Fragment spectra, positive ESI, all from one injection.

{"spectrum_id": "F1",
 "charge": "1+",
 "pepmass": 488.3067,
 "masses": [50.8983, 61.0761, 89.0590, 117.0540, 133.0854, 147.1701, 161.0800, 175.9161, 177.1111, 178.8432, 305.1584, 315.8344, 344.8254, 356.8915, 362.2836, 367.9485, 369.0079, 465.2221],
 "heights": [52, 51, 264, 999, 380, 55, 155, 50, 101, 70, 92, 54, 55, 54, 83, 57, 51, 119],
 "label": ["", "", "C4H9O2+", "C5H9O3+", "C6H13O3+", "", "C7H13O4+", "", "C8H17O4+", "", "", "", "", "", "", "", "", ""]}
Interpretation: Ion C21H46NO11+, likely [M+NH4]+ of C21H42O11; structure open. A better scan would help confirm this. It comes off at 4.1 min.
Candidates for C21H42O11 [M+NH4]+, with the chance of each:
CCOC(=O)CCOCCOCCOCCOCCOCCOCCOCCOCCO 10%
CCOCCOCCOCCOCCOCCOCCOCCOCCOCC(=O)OC 10%
not listed 80%

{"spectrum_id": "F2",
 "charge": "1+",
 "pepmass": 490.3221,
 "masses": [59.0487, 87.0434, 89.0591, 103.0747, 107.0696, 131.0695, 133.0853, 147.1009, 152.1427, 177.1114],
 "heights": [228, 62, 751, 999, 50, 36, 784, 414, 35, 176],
 "label": ["C3H7O+", "C4H7O2+", "C4H9O2+", "C5H11O2+ (piece *CCOCCOC)", "C4H11O3+ (piece *OCCOCCO)", "", "C6H13O3+", "C7H15O3+ (piece *CCOCCOCCOC)", "", "C8H17O4+"]}
Interpretation: Likely COCCOCCOCCOCCOCCOCCOCCOCCOCCOCCO (C21H44O11, [M+NH4]+). Likely class: Organooxygen compounds. It comes off at 4.2 min.
Candidates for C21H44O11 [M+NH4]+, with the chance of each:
COCCOCCOCCOCCOCCOCCOCCOCCOCCOCCO 75%
not listed 25%

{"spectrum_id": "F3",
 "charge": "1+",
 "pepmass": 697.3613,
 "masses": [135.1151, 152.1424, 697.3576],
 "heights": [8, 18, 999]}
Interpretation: The ion is C30H58NaO16+. This ion alone may not settle the call. It comes off at 4.2 min.

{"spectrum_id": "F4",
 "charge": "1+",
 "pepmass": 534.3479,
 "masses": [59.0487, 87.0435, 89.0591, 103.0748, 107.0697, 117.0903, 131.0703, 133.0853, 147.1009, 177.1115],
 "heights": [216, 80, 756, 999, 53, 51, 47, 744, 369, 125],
 "label": ["C3H7O+", "C4H7O2+", "C4H9O2+", "C5H11O2+ (piece *CCOCCOC)", "C4H11O3+ (piece *OCCOCCO)", "C6H13O2+", "C6H11O3+", "C6H13O3+", "C7H15O3+ (piece *CCOCCOCCOC)", "C8H17O4+"]}
Interpretation: Likely COCCOCCOCCOCCOCCOCCOCCOCCOCCOCCOCCO (C23H48O12, [M+NH4]+). Likely class: Organooxygen compounds. It comes off at 4.3 min.
Candidates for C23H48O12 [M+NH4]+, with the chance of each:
COCCOCCOCCOCCOCCOCCOCCOCCOCCOCCOCCO 72%
not listed 28%

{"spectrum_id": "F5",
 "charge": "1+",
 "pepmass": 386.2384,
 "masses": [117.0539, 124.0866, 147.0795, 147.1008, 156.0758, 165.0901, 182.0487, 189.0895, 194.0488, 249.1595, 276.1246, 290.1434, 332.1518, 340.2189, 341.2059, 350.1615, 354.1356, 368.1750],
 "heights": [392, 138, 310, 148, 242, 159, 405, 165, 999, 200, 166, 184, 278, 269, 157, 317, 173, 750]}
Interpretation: The ion is C16H36NO9+. A better scan would help confirm this. It comes off at 4.4 min.

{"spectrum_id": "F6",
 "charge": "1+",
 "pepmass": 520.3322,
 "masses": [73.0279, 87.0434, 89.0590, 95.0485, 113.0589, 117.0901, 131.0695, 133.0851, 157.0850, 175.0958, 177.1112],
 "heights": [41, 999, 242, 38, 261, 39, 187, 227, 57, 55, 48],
 "label": ["C3H5O2+", "C4H7O2+", "C4H9O2+ (piece *CCOCCO)", "", "C6H9O2+", "", "C6H11O3+", "C6H13O3+ (piece *CCOCCOCCO)", "C8H13O3+", "C8H15O4+", "C8H17O4+ (piece *CCOCCOCCOCCO)"]}
Interpretation: Likely undecaethylene glycol, OCCOCCOCCOCCOCCOCCOCCOCCOCCOCCOCCO (C22H46O12, [M+NH4]+). Likely class: Organooxygen compounds. It comes off at 4.4 min.
Candidates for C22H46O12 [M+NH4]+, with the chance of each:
undecaethylene glycol, OCCOCCOCCOCCOCCOCCOCCOCCOCCOCCOCCO 71%
not listed 29%

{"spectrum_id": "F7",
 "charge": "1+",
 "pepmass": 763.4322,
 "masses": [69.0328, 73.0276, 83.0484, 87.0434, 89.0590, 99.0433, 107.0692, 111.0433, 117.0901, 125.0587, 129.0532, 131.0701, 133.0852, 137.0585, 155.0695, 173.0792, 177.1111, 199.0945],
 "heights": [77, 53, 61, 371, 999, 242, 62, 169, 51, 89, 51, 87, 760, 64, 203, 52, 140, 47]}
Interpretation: Small ions: 155.0695 C8H11O3+, 133.0852 C6H13O3+, 131.0701 C6H11O3+, 125.0587 C7H9O2+, 117.0901 C6H13O2+, 111.0433 C6H7O2+, 99.0433 C5H7O2+, 89.0590 C4H9O2+, 87.0434 C4H7O2+, 83.0484 C5H7O+, 69.0328 C4H5O+. Often a marker: 133.0852 (polyethylene glycol unit), 89.0590 (polyethylene glycol unit); isomers are possible. It comes off at 4.5 min.

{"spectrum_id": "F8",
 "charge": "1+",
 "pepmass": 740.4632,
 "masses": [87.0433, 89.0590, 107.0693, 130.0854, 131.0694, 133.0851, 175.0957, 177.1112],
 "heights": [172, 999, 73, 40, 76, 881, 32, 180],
 "label": ["C4H7O2+", "C4H9O2+ (piece *CCOCCO)", "C4H11O3+ (piece *OCCOCCO)", "", "C6H11O3+", "C6H13O3+ (piece *CCOCCOCCO)", "", "C8H17O4+ (piece *CCOCCOCCOCCO)"]}
Interpretation: Likely HO-PEG16-OH, OCCOCCOCCOCCOCCOCCOCCOCCOCCOCCOCCOCCOCCOCCOCCOCCO (C32H66O17, [M+NH4]+). Likely class: Organooxygen compounds. It comes off at 4.5 min.
Candidates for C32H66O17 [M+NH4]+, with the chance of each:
HO-PEG16-OH, OCCOCCOCCOCCOCCOCCOCCOCCOCCOCCOCCOCCOCCOCCOCCOCCO 84%
not listed 16%

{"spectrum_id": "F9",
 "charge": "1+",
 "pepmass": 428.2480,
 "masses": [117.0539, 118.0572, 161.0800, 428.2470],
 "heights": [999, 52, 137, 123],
 "label": ["C5H9O3+", "", "C7H13O4+", "precursor"]}
Interpretation: [M+NH4]+ of C18H34O10; best candidate, uncertain: CCOC(=O)CCOCCOCCOCCOCCOCCOCC(=O)OC. It comes off at 4.5 min.
Candidates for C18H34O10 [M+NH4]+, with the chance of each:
CCOC(=O)CCOCCOCCOCCOCCOCCOCC(=O)OC 51%
not listed 49%

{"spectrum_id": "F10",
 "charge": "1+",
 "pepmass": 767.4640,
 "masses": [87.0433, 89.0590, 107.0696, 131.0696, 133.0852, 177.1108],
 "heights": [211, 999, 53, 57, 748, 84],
 "label": ["C4H7O2+", "C4H9O2+ (piece *CCOCCO)", "C4H11O3+ (piece *OCCOCCO)", "C6H11O3+", "C6H13O3+ (piece *CCOCCOCCO)", "C8H17O4+ (piece *CCOCCOCCOCCO)"]}
Interpretation: Likely HO-PEG17-OH, OCCOCCOCCOCCOCCOCCOCCOCCOCCOCCOCCOCCOCCOCCOCCOCCOCCO (C34H70O18, [M+H]+). Likely class: Organooxygen compounds. It comes off at 4.6 min.
Candidates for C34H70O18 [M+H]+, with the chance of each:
HO-PEG17-OH, OCCOCCOCCOCCOCCOCCOCCOCCOCCOCCOCCOCCOCCOCCOCCOCCOCCO 80%
not listed 20%

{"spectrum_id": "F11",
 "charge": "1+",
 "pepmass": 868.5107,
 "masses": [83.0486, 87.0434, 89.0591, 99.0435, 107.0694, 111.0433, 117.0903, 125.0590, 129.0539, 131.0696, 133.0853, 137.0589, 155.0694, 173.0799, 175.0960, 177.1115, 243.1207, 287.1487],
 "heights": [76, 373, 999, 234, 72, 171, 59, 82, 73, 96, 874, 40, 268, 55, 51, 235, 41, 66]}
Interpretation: Small ions: 173.0799 C8H13O4+, 155.0694 C8H11O3+, 133.0853 C6H13O3+, 131.0696 C6H11O3+, 129.0539 C6H9O3+, 125.0590 C7H9O2+, 117.0903 C6H13O2+, 111.0433 C6H7O2+, 107.0694 C4H11O3+, 99.0435 C5H7O2+, 89.0591 C4H9O2+, 87.0434 C4H7O2+, 83.0486 C5H7O+. Often a marker: 133.0853 (polyethylene glycol unit), 89.0591 (polyethylene glycol unit); isomers are possible. It comes off at 4.7 min.

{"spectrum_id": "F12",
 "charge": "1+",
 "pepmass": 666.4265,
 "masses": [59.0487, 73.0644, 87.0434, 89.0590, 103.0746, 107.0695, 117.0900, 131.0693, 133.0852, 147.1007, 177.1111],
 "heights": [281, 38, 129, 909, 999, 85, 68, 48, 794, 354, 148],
 "label": ["C3H7O+", "", "C4H7O2+", "C4H9O2+", "C5H11O2+ (piece *CCOCCOC)", "C4H11O3+ (piece *OCCOCCO)", "C6H13O2+", "C6H11O3+", "C6H13O3+", "C7H15O3+ (piece *CCOCCOCCOC)", "C8H17O4+"]}
Interpretation: Likely COCCOCCOCCOCCOCCOCCOCCOCCOCCOCCOCCOCCOCCOCCO (C29H60O15, [M+NH4]+). Likely class: Organooxygen compounds. It comes off at 4.8 min.
Candidates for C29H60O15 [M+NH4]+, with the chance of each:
COCCOCCOCCOCCOCCOCCOCCOCCOCCOCCOCCOCCOCCOCCO 71%
not listed 29%

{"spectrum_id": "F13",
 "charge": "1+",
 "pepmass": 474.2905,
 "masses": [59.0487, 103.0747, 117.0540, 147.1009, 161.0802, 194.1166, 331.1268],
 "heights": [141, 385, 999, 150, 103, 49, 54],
 "label": ["C3H7O+", "C5H11O2+", "C5H9O3+", "C7H15O3+", "C7H13O4+", "C11H16NO2+", ""]}
Interpretation: [M+NH4]+ of C20H40O11; best candidate, uncertain: COCCOCCOCCOCCOCCOCCOCCOCCOCC(=O)OC. Likely class: Carboxylic acids and derivatives. It comes off at 4.8 min.
Candidates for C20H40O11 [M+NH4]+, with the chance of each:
COCCOCCOCCOCCOCCOCCOCCOCCOCC(=O)OC 68%
COCCOCCOCCOCCOCCOCCOCCOCCOCCC(=O)O 5%
not listed 27%

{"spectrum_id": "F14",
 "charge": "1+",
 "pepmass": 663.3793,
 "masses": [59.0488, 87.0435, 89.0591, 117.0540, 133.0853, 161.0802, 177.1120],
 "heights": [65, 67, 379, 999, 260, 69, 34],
 "label": ["C3H7O+", "C4H7O2+", "C4H9O2+", "C5H9O3+", "C6H13O3+", "C7H13O4+", ""]}
Interpretation: Tentative composition C29H59O16+. This ion alone may not settle the call. It comes off at 4.9 min.

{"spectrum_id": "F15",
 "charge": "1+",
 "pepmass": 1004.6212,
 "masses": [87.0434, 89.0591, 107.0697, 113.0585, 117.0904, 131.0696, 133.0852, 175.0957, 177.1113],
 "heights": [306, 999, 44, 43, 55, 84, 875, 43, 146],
 "label": ["C4H7O2+", "C4H9O2+ (piece *CCOCCO)", "C4H11O3+ (piece *OCCOCCO)", "C6H9O2+", "C6H13O2+", "C6H11O3+", "C6H13O3+ (piece *CCOCCOCCO)", "C8H15O4+", "C8H17O4+ (piece *CCOCCOCCOCCO)"]}
Interpretation: Likely OCCOCCOCCOCCOCCOCCOCCOCCOCCOCCOCCOCCOCCOCCOCCOCCOCCOCCOCCOCCOCCOCCO (C44H90O23, [M+NH4]+). Likely class: Organooxygen compounds. It comes off at 5.0 min.
Candidates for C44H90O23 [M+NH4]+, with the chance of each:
OCCOCCOCCOCCOCCOCCOCCOCCOCCOCCOCCOCCOCCOCCOCCOCCOCCOCCOCCOCCOCCOCCO 75%
not listed 25%

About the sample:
Source given for the study: environmental samples
Mass spectrometer: LTQ Orbitrap Elite
Material: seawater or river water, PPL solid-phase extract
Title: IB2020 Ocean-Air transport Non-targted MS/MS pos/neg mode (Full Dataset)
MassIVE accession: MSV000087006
